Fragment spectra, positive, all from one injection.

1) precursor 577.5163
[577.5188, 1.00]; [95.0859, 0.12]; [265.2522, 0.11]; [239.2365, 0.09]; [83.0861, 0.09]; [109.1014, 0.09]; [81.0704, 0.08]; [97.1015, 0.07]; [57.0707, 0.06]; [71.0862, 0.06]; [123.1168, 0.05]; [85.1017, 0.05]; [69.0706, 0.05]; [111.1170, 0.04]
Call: Best ion formula, uncertain: C37H69O4+. tR 18.4 min.
Peaks: 57.0707: C4H9+; 69.0706: C5H9+; 71.0862: C5H11+; 81.0704: C6H9+; 83.0861: C6H11+; 85.1017: C6H13+; 95.0859: C7H11+; 97.1015: C7H13+; 109.1014: C8H13+; 111.1170: C8H15+; 123.1168: C9H15+; 239.2365: C16H31O+; 265.2522: C18H33O+; 577.5188: precursor

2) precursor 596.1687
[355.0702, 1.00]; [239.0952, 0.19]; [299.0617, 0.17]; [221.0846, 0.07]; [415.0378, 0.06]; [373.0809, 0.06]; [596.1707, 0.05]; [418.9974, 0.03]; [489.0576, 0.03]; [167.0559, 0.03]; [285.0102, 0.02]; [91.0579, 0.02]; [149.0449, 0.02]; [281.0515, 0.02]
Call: Reads as siloxane background ion. tR 18.0 min.

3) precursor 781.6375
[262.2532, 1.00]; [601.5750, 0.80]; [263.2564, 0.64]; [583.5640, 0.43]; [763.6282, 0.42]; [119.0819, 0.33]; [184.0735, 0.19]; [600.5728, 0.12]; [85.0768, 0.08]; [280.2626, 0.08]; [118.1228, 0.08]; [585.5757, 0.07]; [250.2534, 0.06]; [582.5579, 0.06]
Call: Mass differences fit H2O to 763.6282, C6H12O6 to 601.5750. By mass alone: 119.0819 C4H11N2O2+, 118.1228 C6H16NO+, 85.0768 C4H9N2+. No formula scored well. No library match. tR 18.5 min.

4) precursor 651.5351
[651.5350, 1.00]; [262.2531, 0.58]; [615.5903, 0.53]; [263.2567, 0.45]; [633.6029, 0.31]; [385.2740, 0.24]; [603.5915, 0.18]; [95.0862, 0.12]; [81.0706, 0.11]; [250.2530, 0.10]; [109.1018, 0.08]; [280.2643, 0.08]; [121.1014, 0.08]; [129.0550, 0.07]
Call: Best ion formula, uncertain: C43H71O4+. Some main peaks are unassigned, so the spectrum may be mixed. tR 19.5 min.

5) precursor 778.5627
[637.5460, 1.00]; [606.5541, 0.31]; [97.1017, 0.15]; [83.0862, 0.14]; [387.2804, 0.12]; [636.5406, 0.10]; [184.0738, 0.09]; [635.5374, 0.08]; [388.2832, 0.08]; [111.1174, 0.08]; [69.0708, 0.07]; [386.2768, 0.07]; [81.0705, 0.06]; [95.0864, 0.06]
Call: Mass differences fit C2H8NO4P to 637.5460. By mass alone: 111.1174 C8H15+, 97.1017 C7H13+, 83.0862 C6H11+, 81.0705 C6H9+. No formula scored well. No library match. tR 18.0 min.

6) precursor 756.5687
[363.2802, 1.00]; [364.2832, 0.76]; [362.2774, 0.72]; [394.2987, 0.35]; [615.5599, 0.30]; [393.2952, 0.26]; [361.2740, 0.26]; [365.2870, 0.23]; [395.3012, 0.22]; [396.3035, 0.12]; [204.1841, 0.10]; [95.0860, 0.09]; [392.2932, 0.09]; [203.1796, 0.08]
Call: By mass alone: 95.0860 C7H11+. No formula scored well. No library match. tR 18.9 min.

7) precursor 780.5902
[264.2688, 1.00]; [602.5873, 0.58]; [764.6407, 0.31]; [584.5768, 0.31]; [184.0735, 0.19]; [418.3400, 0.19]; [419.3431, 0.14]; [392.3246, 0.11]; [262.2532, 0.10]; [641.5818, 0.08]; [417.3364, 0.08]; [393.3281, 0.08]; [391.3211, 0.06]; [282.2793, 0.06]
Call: Best ion formula, uncertain: C45H83NO7P+. tR 19.3 min.
Peaks: 262.2532: C18H32N+; 264.2688: C18H34N+; 282.2793: C18H36NO+; 391.3211: C25H43O3+; 417.3364: C27H45O3+; 584.5768: C40H74NO+ (loss of C5H9O6P); 602.5873: C40H76NO2+ (loss of C5H7O5P)

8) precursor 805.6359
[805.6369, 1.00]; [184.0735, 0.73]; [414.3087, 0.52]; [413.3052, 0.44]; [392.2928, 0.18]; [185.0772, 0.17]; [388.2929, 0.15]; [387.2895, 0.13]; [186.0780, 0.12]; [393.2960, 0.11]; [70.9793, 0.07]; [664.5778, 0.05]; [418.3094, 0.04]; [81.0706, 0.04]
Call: By mass alone: 81.0706 C6H9+. No formula scored well. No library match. tR 19.2 min.

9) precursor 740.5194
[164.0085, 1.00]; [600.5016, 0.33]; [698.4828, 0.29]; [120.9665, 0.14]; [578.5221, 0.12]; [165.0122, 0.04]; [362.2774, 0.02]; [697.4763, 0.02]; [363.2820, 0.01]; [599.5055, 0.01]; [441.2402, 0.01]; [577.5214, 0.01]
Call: Probably PE 34:1, C39H76NO8P, as [M+Na]+. A better scan would help confirm this. tR 18.4 min.
Peaks: 164.0085: C2H8NNaO4P+

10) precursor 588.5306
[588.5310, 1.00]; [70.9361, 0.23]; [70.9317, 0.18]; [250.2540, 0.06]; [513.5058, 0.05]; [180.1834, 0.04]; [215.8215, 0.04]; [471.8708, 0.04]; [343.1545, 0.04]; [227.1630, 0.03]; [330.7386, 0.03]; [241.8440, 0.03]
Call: Reads as inorganic or metal-containing ion. tR 19.2 min.

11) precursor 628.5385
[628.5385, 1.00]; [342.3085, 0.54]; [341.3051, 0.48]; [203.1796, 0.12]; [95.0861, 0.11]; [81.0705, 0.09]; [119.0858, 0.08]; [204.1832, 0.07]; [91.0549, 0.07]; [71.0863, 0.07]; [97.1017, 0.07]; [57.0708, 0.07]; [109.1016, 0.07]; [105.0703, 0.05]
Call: By mass alone: 119.0858 C9H11+, 109.1016 C8H13+, 105.0703 C8H9+, 97.1017 C7H13+, 95.0861 C7H11+, 91.0549 C7H7+, 81.0705 C6H9+. No formula scored well. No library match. tR 18.6 min.

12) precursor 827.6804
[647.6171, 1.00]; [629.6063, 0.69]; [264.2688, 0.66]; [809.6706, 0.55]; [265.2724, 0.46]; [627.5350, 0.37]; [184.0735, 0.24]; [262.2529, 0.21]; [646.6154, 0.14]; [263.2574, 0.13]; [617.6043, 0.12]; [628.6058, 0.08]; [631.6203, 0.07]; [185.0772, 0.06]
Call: Best ion formula, uncertain: C48H92NO9+. What was isolated is the M+1 isotope of that ion. tR 18.5 min.

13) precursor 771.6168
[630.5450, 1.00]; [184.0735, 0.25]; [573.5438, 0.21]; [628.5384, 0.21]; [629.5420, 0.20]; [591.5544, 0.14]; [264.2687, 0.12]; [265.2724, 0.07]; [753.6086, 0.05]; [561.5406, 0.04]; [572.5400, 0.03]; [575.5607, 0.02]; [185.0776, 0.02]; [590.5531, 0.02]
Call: A weak lead: HexCer 38:2;O3, C44H83NO9, [M+H]+. What was isolated is the M+1 isotope of that ion. tR 18.2 min.

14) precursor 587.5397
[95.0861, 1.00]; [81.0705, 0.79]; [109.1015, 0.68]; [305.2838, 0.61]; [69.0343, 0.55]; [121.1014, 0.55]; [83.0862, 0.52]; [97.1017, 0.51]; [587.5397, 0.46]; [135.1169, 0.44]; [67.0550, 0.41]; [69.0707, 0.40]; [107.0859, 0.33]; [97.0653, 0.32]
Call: Best ion formula, uncertain: C39H71O3+. Another ion of the same compound would help confirm this. tR 18.9 min.
Peaks: 67.0550: C5H7+; 69.0343: C4H5O+; 69.0707: C5H9+; 81.0705: C6H9+; 83.0862: C6H11+; 95.0861: C7H11+; 97.0653: C6H9O+; 97.1017: C7H13+; 107.0859: C8H11+; 109.1015: C8H13+; 121.1014: C9H13+; 135.1169: C10H15+; 305.2838: C21H37O+; 587.5397: precursor

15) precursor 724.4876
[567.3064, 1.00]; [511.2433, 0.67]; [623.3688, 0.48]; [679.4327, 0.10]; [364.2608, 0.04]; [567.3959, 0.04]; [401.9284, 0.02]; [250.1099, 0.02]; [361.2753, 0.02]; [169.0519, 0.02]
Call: Tentative formulas, best first: C38H72NNaO8P+ 0.19. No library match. tR 19.6 min.

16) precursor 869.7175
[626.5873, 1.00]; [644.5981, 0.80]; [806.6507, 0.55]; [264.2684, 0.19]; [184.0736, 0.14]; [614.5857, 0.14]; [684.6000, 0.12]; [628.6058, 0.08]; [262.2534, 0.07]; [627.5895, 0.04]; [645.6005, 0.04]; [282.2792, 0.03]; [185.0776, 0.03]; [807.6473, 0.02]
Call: A weak lead: HexCer 44:3;O3, C50H93NO9, [M+NH4]+. tR 19.1 min.
Peaks: 262.2534: C18H32N+; 264.2684: C18H34N+; 614.5857: C41H76NO2+; 628.6058: C42H78NO2+; 644.5981: C42H78NO3+; 806.6507: C48H88NO8+ (loss of C2H9NO)

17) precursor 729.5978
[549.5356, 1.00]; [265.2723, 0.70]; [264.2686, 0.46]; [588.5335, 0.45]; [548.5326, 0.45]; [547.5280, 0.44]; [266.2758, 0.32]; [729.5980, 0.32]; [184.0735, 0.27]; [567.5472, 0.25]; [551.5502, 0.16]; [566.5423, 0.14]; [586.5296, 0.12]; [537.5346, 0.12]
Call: Mass differences fit C6H10O5 to 567.5472, C6H12O6 to 549.5356. No formula scored well. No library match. tR 18.2 min.

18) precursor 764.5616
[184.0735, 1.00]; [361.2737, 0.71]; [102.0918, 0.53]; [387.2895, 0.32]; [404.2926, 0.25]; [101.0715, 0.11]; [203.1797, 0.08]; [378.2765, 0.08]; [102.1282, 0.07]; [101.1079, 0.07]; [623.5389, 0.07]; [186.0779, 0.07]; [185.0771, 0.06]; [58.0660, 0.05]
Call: Best ion formula, uncertain: C44H79NO7P+. A better scan would help confirm this. tR 18.6 min.
Peaks: 58.0660: C3H8N+; 102.0918: C5H12NO+; 102.1282: C6H16N+; 203.1797: C15H23+; 361.2737: C23H37O3+; 378.2765: C19H41NO4P+; 387.2895: C25H39O3+; 404.2926: C21H43NO4P+

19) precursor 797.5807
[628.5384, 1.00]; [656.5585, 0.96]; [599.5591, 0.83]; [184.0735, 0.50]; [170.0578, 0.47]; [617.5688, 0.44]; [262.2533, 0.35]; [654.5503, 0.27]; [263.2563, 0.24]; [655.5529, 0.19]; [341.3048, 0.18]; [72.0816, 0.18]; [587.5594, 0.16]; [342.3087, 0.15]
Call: Best ion formula, uncertain: C44H82N2O8P+. Class: Glycerophospholipids. tR 18.4 min.
Peaks: 72.0816: C4H10N+; 170.0578: C4H13NO4P+; 262.2533: C18H32N+; 341.3048: C21H41O3+; 587.5594: C36H75O5+; 599.5591: C37H75O5+ (loss of C7H7N2O3P)

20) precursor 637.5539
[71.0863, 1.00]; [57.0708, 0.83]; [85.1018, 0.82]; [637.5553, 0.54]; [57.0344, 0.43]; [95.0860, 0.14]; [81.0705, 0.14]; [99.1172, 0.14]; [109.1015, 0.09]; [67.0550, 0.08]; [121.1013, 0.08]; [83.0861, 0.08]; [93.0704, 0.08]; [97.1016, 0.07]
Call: By mass alone: 121.1013 C9H13+, 109.1015 C8H13+, 99.1172 C7H15+, 97.1016 C7H13+, 95.0860 C7H11+, 93.0704 C7H9+, 85.1018 C6H13+, 83.0861 C6H11+, 81.0705 C6H9+, 71.0863 C5H11+, 67.0550 C5H7+. No formula scored well. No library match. tR 18.8 min.

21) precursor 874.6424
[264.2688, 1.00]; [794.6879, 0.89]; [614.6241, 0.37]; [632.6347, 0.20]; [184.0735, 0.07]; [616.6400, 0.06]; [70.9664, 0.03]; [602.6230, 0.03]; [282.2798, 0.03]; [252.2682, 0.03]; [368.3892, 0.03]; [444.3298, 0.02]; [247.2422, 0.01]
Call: A weak lead: SHexCer 42:1;O2, C48H93NO11S, [M+H-H2O]+. tR 19.2 min.
Peaks: 264.2688: C18H34N+; 614.6241: C42H80NO+; 616.6400: C42H82NO+; 632.6347: C42H82NO2+; 794.6879: C48H92NO7+ (loss of SO3)

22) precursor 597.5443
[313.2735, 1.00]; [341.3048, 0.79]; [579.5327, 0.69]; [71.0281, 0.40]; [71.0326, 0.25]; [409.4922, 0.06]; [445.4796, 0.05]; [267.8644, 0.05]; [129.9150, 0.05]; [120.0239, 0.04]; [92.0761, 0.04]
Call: C37H73O5+; most likely C37H72O5 as [M+H]+. No structure assigned. tR 19.4 min.
Peaks: 313.2735: C19H37O3+; 341.3048: C21H41O3+; 579.5327: C37H71O4+ (loss of H2O)

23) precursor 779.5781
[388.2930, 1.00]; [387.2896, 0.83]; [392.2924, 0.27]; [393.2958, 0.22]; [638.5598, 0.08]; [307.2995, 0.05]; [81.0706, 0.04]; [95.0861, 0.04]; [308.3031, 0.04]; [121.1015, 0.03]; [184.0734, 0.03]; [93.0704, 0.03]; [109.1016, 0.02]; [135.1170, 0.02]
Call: Best ion formula, uncertain: C45H81NO7P+. What was isolated is the M+1 isotope of that ion. tR 19.2 min.

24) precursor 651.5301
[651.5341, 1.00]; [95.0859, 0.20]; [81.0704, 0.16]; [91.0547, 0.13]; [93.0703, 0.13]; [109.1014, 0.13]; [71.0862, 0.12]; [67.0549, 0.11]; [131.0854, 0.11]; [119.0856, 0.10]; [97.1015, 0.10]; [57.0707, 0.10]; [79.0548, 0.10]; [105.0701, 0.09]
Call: By mass alone: 131.0854 C10H11+, 119.0856 C9H11+, 109.1014 C8H13+, 105.0701 C8H9+, 97.1015 C7H13+, 95.0859 C7H11+, 93.0703 C7H9+, 91.0547 C7H7+, 81.0704 C6H9+, 79.0548 C6H7+, 71.0862 C5H11+, 67.0549 C5H7+. Often a marker: 91.0547 (benzyl or tropylium); isomers are possible. Tentative formulas, best first: C38H71N2O6+ 0.30. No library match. tR 18.3 min.

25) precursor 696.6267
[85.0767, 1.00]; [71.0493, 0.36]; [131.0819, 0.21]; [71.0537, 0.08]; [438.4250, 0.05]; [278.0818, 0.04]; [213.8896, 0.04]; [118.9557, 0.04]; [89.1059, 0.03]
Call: By mass alone: 131.0819 C5H11N2O2+, 85.0767 C4H9N2+, 71.0493 C4H7O+. No formula scored well. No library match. tR 19.2 min.

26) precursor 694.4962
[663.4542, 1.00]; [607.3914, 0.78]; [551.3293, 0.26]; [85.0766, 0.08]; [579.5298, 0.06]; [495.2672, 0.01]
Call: Mass differences fit CH5N to 663.4542. By mass alone: 85.0766 C4H9N2+. No formula scored well. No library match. tR 18.6 min.

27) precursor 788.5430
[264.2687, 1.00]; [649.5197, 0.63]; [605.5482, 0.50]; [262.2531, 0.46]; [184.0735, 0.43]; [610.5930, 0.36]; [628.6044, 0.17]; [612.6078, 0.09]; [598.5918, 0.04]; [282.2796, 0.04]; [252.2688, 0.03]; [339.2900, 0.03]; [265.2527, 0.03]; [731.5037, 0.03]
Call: Best ion formula, uncertain: C42H79NO10P+. tR 18.0 min.
Peaks: 262.2531: C18H32N+; 264.2687: C18H34N+; 605.5482: C39H73O4+ (loss of C3H6NO6P)

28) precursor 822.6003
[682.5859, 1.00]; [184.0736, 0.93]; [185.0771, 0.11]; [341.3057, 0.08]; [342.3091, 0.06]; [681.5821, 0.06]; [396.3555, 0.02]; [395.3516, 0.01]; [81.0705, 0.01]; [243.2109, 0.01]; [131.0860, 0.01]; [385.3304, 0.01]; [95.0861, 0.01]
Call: The ion is C47H85NO8P+. tR 19.2 min.

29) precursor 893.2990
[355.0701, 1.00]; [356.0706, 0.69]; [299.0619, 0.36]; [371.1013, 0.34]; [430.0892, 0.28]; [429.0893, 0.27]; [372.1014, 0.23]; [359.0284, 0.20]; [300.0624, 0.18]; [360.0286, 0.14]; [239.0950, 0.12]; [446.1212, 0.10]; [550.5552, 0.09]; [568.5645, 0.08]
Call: Reads as siloxane background ion. tR 18.4 min.

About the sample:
Species: Mus musculus
MS platform: Q Exactive
Preparation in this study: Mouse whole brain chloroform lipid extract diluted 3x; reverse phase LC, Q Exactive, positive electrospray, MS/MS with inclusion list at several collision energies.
Sample metadata: genotype: wild type; material: whole brain; extract: chloroform lipid extract, 3x diluted
Project: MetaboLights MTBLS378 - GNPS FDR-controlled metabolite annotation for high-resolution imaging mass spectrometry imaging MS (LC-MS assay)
